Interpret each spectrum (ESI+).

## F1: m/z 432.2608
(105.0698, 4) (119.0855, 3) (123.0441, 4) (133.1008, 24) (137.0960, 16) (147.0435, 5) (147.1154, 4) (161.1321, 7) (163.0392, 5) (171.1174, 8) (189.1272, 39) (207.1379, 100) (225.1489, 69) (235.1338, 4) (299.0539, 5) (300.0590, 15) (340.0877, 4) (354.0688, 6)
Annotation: Small ions: 171.1174 C13H15+, 161.1321 C12H17+, 137.0960 C9H13O+, 133.1008 C10H13+. Formula candidates: C21H38NO8+ 0.15. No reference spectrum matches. RT 136 s.

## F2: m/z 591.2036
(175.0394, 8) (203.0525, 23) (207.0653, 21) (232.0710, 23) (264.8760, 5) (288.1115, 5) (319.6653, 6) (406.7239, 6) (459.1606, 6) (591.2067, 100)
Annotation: Ion C27H36NaO13+, likely [M+Na]+ of C27H36O13; structure open. A better scan would help confirm this. Estimated probability 0.88. RT 143 s.
Candidates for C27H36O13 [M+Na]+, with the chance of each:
  Guaiacylglycerol beta-sinapyl ether 7-O-glucoside, COc1cc(C(OC2OC(CO)C(O)C(O)C2O)C(CO)Oc2c(OC)cc(C=CCO)cc2OC)ccc1O: 0.37
  COc1cc(C=CCO)ccc1OC(CO)C(OC1OC(CO)C(O)C(O)C1O)c1cc(OC)c(O)c(OC)c1: 0.11
  Citrusin B, COc1cc(C(O)C(CO)Oc2c(OC)cc(C=CCO)cc2OC)ccc1OC1OC(CO)C(O)C(O)C1O: 0.05
  something else: 0.47
Annotated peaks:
  175.0394 C10H7O3+
  203.0525 C6H12NaO6+
  207.0653 C11H11O4+
  232.0710 C11H13NaO4+•
  288.1115 C18H17NaO2+•
  591.2067 C27H36NaO13+ precursor

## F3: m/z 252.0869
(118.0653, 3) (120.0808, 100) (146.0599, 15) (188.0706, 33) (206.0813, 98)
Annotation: Likely n-carboxyacetyl-d-phenylalanine, O=C(O)CC(=O)NC(Cc1ccccc1)C(=O)O (C12H13NO5, [M+H]+). Likely class: Carboxylic acids and derivatives. Estimated probability 0.75. RT 133 s.
Candidates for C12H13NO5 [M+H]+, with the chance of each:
  n-carboxyacetyl-d-phenylalanine, O=C(O)CC(=O)NC(Cc1ccccc1)C(=O)O: 0.75
  something else: 0.25
Annotated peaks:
  120.0808 C8H10N+ phenylalanine immonium
  146.0599 C9H8NO+
  188.0706 C11H10NO2+
  206.0813 C11H12NO3+

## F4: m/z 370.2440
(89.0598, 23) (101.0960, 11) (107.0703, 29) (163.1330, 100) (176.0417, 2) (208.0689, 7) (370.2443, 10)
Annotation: Formula candidates: C16H36NO8+ 0.72. The first would be C16H32O8 as [M+NH4]+. Under C16H36NO8+: fragment formulas: 163.1330 C8H19O3+, 107.0703 C4H11O3+, 101.0960 C6H13O+, 89.0598 C4H9O2+. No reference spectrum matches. RT 132 s.

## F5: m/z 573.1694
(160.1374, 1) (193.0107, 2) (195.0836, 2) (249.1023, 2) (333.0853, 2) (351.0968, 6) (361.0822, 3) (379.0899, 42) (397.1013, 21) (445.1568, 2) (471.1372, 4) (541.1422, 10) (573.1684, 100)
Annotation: Ion C25H30N2NaO12+, likely [M+Na]+ of C25H30N2O12; structure open. This ion alone may not settle the call. Estimated probability 0.77. RT 144 s.
Annotated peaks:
  193.0107 C7H6NaO5+
  249.1023 C16H13N2O+
  333.0853 C17H14N2NaO4+
  351.0968 C19H15N2O5+
  379.0899 C18H16N2NaO6+
  397.1013 C18H18N2NaO7+
  445.1568 C20H26N2NaO8+
  471.1372 C21H24N2NaO9+
  541.1422 C24H26N2NaO11+
  573.1684 C25H30N2NaO12+ precursor

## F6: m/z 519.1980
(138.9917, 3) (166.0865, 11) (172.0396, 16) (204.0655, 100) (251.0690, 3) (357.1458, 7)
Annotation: Ion formula probably C25H31N2O10+. This ion alone may not settle the call. Estimated probability 0.68. RT 139 s.
Annotated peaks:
  166.0865 C9H12NO2+
  172.0396 C10H6NO2+
  204.0655 C11H10NO3+
  357.1458 C19H21N2O5+

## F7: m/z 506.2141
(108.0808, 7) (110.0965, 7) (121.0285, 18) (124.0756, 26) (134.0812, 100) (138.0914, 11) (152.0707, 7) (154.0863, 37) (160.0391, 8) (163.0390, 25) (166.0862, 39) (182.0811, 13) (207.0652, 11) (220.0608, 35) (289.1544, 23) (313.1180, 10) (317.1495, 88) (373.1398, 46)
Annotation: Small ions: 154.0863 C8H12NO2+, 152.0707 C8H10NO2+, 138.0914 C8H12NO+, 134.0812 C5H12NO3+, 124.0756 C7H10NO+, 110.0965 C7H12N+, 108.0808 C7H10N+. Formula candidates: C24H32N3O9+ 0.26. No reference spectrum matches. RT 140 s.

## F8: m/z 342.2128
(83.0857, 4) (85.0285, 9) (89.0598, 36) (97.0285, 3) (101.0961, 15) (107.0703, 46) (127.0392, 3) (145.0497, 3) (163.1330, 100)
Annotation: Likely CCCCOCCOCCOC1OC(CO)C(O)C(O)C1O or a close isomer (C14H28O8, [M+NH4]+). Estimated probability 0.74. RT 132 s.
Candidates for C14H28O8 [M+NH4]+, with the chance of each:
  CCCCOCCOCCOC1OC(CO)C(O)C(O)C1O: 0.74
  something else: 0.26
Annotated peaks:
  85.0285 C4H5O2+
  89.0598 C4H9O2+
  101.0961 C6H13O+
  107.0703 C4H11O3+
  163.1330 C8H19O3+

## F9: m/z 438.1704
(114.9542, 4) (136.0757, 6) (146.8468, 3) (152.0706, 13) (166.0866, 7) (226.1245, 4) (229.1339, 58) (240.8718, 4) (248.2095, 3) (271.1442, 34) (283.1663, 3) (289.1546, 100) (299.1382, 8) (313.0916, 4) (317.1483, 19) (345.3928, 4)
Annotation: Small ions: 166.0866 C9H12NO2+, 152.0706 C8H10NO2+, 136.0757 C8H10NO+. Formula: undetermined. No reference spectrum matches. RT 145 s.

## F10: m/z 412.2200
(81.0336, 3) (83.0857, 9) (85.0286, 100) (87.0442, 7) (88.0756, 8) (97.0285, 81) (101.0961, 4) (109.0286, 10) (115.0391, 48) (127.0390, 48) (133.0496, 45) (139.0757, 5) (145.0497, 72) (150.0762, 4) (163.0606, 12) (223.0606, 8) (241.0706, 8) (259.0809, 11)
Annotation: Likely 3-Hexenylvicianoside, CCC=CCCOC1OC(COC2OCC(O)C(O)C2O)C(O)C(O)C1O or a close isomer (C17H30O10, [M+NH4]+). Estimated probability 0.75. RT 130 s.
Candidates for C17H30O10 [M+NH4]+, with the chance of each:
  3-Hexenylvicianoside, CCC=CCCOC1OC(COC2OCC(O)C(O)C2O)C(O)C(O)C1O: 0.40
  CCC=CCCOC1OC(COC2OC(CO)C(O)C2O)C(O)C(O)C1O: 0.09
  CCC=CCCOC1OC(COC2OCC(O)(CO)C2O)C(O)C(O)C1O: 0.04
  something else: 0.47
Annotated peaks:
  83.0857 C6H11+
  85.0286 C4H5O2+
  87.0442 C4H7O2+
  97.0285 C5H5O2+
  109.0286 C6H5O2+
  115.0391 C5H7O3+
  127.0390 C6H7O3+
  133.0496 C5H9O4+
  139.0757 C8H11O2+
  145.0497 C6H9O4+
  163.0606 C6H11O5+
  223.0606 C11H11O5+

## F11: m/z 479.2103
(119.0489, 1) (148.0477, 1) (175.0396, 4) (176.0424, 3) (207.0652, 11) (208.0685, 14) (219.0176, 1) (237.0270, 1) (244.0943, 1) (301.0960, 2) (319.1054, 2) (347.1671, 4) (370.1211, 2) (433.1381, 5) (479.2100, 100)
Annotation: Composition C19H36NaO12+; not identified further. This ion alone may not settle the call. RT 133 s.

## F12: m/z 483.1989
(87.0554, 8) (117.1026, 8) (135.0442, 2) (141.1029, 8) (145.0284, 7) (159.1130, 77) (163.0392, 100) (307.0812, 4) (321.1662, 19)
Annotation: Small ions: 159.1130 C7H15N2O2+, 141.1029 C7H13N2O+, 117.1026 C5H13N2O+, 87.0554 C3H7N2O+. Formula candidates: C22H31N2O10+ 0.10. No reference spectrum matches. RT 127 s.

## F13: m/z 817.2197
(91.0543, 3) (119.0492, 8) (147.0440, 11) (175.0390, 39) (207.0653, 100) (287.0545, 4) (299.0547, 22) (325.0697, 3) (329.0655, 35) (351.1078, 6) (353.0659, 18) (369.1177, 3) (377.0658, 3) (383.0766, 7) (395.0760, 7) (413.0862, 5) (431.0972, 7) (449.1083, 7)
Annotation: [M+H]+ of C38H40O20; a weak lead is 7-O-(6-sinapoylglucosyl)isoorientin, COc1cc(C=CC(=O)OCC2OC(Oc3cc4oc(-c5ccc(O)c(O)c5)cc(=O)c4c(O)c3C3OC(CO)C(O)C(O)C3O)C(O)C(O)C2O)cc(OC)c1O or something close to it. Likely class: Flavonoids. Estimated probability 0.53. RT 144 s.
Candidates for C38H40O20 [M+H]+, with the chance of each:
  7-O-(6-sinapoylglucosyl)isoorientin, COc1cc(C=CC(=O)OCC2OC(Oc3cc4oc(-c5ccc(O)c(O)c5)cc(=O)c4c(O)c3C3OC(CO)C(O)C(O)C3O)C(O)C(O)C2O)cc(OC)c1O: 0.27
  something else: 0.73
Annotated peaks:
  119.0492 C8H7O+
  147.0440 C9H7O2+
  175.0390 C10H7O3+
  207.0653 C11H11O4+
  299.0547 C16H11O6+
  329.0655 C17H13O7+
  351.1078 C17H19O8+
  353.0659 C19H13O7+
  383.0766 C20H15O8+
  395.0760 C21H15O8+
  413.0862 C21H17O9+
  431.0972 C21H19O10+
  449.1083 C21H21O11+

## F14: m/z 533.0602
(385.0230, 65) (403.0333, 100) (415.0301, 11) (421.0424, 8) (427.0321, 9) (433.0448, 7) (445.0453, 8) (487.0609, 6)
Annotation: Formula candidates: C20H21O15S+ 0.15. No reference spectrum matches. RT 137 s.

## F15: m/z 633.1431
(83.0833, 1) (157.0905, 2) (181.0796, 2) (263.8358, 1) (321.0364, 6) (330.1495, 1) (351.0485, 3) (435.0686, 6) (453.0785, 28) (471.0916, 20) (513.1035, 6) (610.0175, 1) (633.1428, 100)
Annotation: [M+Na]+ of C27H30O16; a weak lead is Lutonarin, O=c1cc(-c2ccc(O)c(O)c2)oc2cc(OC3OC(CO)C(O)C(O)C3O)c(C3OC(CO)C(O)C(O)C3O)c(O)c12 or something close to it. Estimated probability 0.53. RT 131 s.
Candidates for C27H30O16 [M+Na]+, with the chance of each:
  Lutonarin, O=c1cc(-c2ccc(O)c(O)c2)oc2cc(OC3OC(CO)C(O)C(O)C3O)c(C3OC(CO)C(O)C(O)C3O)c(O)c12: 0.20
  Meloside L, O=c1cc(-c2ccc(O)c(O)c2)oc2cc(O)c(C3OC(CO)C(O)C(O)C3OC3OC(CO)C(O)C(O)C3O)c(O)c12: 0.06
  2''-O-Galactopyranosylorientin, O=c1cc(-c2ccc(O)c(O)c2)oc2c(C3OC(CO)C(O)C(O)C3OC3OC(CO)C(O)C(O)C3O)c(O)cc(O)c12: 0.04
  something else: 0.70
Annotated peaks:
  321.0364 C16H10NaO6+
  351.0485 C17H12NaO7+
  435.0686 C21H16NaO9+
  453.0785 C21H18NaO10+
  513.1035 C25H21O12+
  633.1428 C27H30NaO16+ precursor

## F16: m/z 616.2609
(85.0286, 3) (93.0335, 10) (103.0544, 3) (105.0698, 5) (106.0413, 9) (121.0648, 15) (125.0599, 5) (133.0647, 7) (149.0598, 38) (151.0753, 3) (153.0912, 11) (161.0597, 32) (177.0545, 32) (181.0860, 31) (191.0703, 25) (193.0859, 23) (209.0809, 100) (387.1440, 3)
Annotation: [M+NH4]+ of C28H38O14; a weak lead is COc1cc(C=CCO)cc(OC)c1OC(CO)C(O)c1cc(OC)c(OC2OC(CO)C(O)C(O)C2O)c(OC)c1 or something close to it. Likely class: Lignan glycosides. Estimated probability 0.52. RT 137 s.
Candidates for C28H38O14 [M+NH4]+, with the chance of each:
  COc1cc(C=CCO)cc(OC)c1OC(CO)C(O)c1cc(OC)c(OC2OC(CO)C(O)C(O)C2O)c(OC)c1: 0.11
  COc1cc(C(O)C(COC2OC(CO)C(O)C(O)C2O)Oc2c(OC)cc(C=CCO)cc2OC)cc(OC)c1O: 0.09
  COc1cc(C(O)C(CO)Oc2c(OC)cc(C=CCOC3OC(CO)C(O)C(O)C3O)cc2OC)cc(OC)c1O: 0.04
  COc1cc(C(O)C(COC2C(O)OC(CO)C(O)C2O)Oc2c(OC)cc(C=CCO)cc2OC)cc(OC)c1O: 0.03
  something else: 0.73
Annotated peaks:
  93.0335 C6H5O+
  105.0698 C8H9+
  121.0648 C8H9O+
  125.0599 C7H9O2+
  133.0647 C9H9O+
  149.0598 C9H9O2+
  153.0912 C9H13O2+
  161.0597 C10H9O2+
  177.0545 C10H9O3+
  181.0860 C10H13O3+
  191.0703 C11H11O3+
  193.0859 C11H13O3+
  209.0809 C11H13O4+

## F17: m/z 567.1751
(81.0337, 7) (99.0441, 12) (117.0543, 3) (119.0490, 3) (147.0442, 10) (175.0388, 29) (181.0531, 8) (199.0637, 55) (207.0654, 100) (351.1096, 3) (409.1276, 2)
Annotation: Ion formula probably C23H35O14S+. This ion alone may not settle the call. Estimated probability 0.56. RT 130 s.
Annotated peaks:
  81.0337 C5H5O+
  99.0441 C5H7O2+
  147.0442 C9H7O2+
  175.0388 C10H7O3+
  181.0531 C6H13O4S+
  199.0637 C6H15O5S+
  207.0654 C11H11O4+

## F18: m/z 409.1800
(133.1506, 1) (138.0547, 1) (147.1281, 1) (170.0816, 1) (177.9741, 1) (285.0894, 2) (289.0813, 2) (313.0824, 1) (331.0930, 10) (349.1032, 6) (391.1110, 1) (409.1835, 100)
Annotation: Small ions: 170.0816 C8H12NO3+, 138.0547 C7H8NO2+. Formula: undetermined. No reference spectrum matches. RT 123 s.

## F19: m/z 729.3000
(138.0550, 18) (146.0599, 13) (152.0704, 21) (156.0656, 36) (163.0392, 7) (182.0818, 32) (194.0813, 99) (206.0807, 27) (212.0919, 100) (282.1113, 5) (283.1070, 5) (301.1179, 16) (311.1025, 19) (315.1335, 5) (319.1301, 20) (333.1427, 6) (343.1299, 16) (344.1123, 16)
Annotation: Small ions: 156.0656 C7H10NO3+, 152.0704 C8H10NO2+, 138.0550 C7H8NO2+. Formula: undetermined. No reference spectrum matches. RT 141 s.

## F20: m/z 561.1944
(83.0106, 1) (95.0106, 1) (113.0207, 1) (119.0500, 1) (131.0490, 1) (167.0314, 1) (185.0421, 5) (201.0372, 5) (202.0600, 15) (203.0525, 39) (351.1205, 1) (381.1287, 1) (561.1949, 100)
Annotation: [M+Na]+ of C26H34O12; a weak lead is COc1cc(C(OC2OC(CO)C(O)C(O)C2O)C(CO)Oc2ccc(C=CCO)cc2OC)ccc1O or something close to it. Estimated probability 0.53. RT 132 s.
Candidates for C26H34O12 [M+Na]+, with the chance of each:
  COc1cc(C(OC2OC(CO)C(O)C(O)C2O)C(CO)Oc2ccc(C=CCO)cc2OC)ccc1O: 0.23
  COc1ccc(C(OC2OC(CO)C(O)C(O)C2O)C(CO)Oc2ccc(C=CCO)cc2OC)cc1O: 0.10
  Citrusin A, COc1cc(C=CCO)ccc1OC(CO)C(O)c1ccc(OC2OC(CO)C(O)C(O)C2O)c(OC)c1: 0.06
  COc1cc(C(O)C(COC2OC(CO)C(O)C(O)C2O)Oc2ccc(C=CCO)cc2OC)ccc1O: 0.05
  something else: 0.56
Annotated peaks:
  185.0421 C6H10NaO5+
  201.0372 C6H10NaO6+
  202.0600 C10H11NaO3+•
  203.0525 C6H12NaO6+
  561.1949 C26H34NaO12+ precursor

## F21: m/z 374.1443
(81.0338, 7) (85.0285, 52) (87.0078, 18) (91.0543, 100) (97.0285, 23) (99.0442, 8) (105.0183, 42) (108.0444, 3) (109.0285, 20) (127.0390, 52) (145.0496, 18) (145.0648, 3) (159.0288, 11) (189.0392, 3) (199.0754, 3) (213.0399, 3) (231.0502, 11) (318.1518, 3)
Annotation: [M+NH4]+ of C16H20O9; a weak lead is O=C(O)CC(=O)OCC1OC(OCc2ccccc2)C(O)C(O)C1O or something close to it. Estimated probability 0.56. RT 139 s.
Candidates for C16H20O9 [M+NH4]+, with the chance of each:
  O=C(O)CC(=O)OCC1OC(OCc2ccccc2)C(O)C(O)C1O: 0.56
  something else: 0.44
Annotated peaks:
  81.0338 C5H5O+
  85.0285 C4H5O2+
  87.0078 C3H3O3+
  91.0543 C7H7+
  97.0285 C5H5O2+
  99.0442 C5H7O2+
  105.0183 C3H5O4+
  109.0285 C6H5O2+
  127.0390 C6H7O3+
  145.0496 C6H9O4+
  159.0288 C6H7O5+
  231.0502 C9H11O7+

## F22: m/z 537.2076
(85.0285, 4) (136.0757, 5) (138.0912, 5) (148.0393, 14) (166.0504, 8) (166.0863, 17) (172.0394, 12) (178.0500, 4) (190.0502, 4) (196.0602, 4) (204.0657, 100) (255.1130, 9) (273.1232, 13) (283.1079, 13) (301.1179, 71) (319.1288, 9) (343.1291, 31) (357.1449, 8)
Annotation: Ion C25H33N2O11+, likely [M+H]+ of C25H32N2O11; structure open. Estimated probability 0.70. RT 138 s.
Annotated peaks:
  136.0757 C8H10NO+
  138.0912 C8H12NO+
  148.0393 C8H6NO2+
  166.0504 C8H8NO3+
  166.0863 C9H12NO2+
  172.0394 C10H6NO2+
  178.0500 C9H8NO3+
  190.0502 C10H8NO3+
  204.0657 C11H10NO3+
  255.1130 C15H15N2O2+
  273.1232 C15H17N2O3+
  283.1079 C16H15N2O3+
  301.1179 C16H17N2O4+
  319.1288 C16H19N2O5+
  343.1291 C18H19N2O5+
  357.1449 C19H21N2O5+

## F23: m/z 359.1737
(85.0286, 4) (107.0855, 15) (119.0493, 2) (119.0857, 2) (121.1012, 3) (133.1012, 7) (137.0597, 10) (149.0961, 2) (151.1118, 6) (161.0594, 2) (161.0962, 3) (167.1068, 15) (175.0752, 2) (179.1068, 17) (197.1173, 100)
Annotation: Small ions: 151.1118 C10H15O+, 133.1012 C10H13+, 107.0855 C8H11+. Formula: undetermined. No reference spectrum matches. RT 132 s.

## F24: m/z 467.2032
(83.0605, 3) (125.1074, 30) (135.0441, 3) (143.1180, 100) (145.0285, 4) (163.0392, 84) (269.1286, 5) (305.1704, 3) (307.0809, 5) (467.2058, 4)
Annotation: Ion formula probably C22H31N2O9+. Estimated probability 0.68. RT 128 s.
Annotated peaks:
  125.1074 C7H13N2+
  143.1180 C7H15N2O+
  145.0285 C9H5O2+
  163.0392 C9H7O3+
  269.1286 C16H17N2O2+
  307.0809 C15H15O7+
  467.2058 C22H31N2O9+ precursor

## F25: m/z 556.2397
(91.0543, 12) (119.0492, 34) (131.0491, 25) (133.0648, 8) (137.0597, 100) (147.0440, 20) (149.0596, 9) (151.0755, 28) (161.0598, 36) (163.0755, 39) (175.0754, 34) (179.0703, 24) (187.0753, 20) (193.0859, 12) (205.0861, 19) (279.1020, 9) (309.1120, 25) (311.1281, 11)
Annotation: [M+NH4]+ of C26H34O12; a weak lead is COc1cc(C(OC2OC(CO)C(O)C(O)C2O)C(CO)Oc2ccc(C=CCO)cc2OC)ccc1O or something close to it. Estimated probability 0.53. RT 133 s.
Candidates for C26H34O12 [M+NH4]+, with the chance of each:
  Citrusin A, COc1cc(C=CCO)ccc1OC(CO)C(O)c1ccc(OC2OC(CO)C(O)C(O)C2O)c(OC)c1: 0.30
  COc1ccc(C(OC2OC(CO)C(O)C(O)C2O)C(CO)Oc2ccc(C=CCO)cc2OC)cc1O: 0.13
  COc1cc(C(OC2OC(CO)C(O)C(O)C2O)C(CO)Oc2ccc(C=CCO)cc2OC)ccc1O: 0.11
  COc1cc(C(O)C(CO)Oc2ccc(C=CCOC3OC(CO)C(O)C(O)C3O)cc2OC)ccc1O: 0.07
  COc1cc(C(O)C(COC2OC(CO)C(O)C(O)C2O)Oc2ccc(C=CCO)cc2OC)ccc1O: 0.07
  something else: 0.32
Annotated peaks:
  91.0543 C7H7+
  119.0492 C8H7O+
  131.0491 C9H7O+
  133.0648 C9H9O+
  137.0597 C8H9O2+
  147.0440 C9H7O2+
  149.0596 C9H9O2+
  151.0755 C9H11O2+
  161.0598 C10H9O2+
  163.0755 C10H11O2+
  175.0754 C11H11O2+
  179.0703 C10H11O3+
  187.0753 C12H11O2+
  193.0859 C11H13O3+
  205.0861 C12H13O3+
  279.1020 C18H15O3+

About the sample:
Organism: Cucumis melo (melon)
MS platform: Q Exactive
This injection: treatment: Pseudomonas chlororaphis 1606 alone; time: 5 days; material: leaves
Study: bacterized leaves
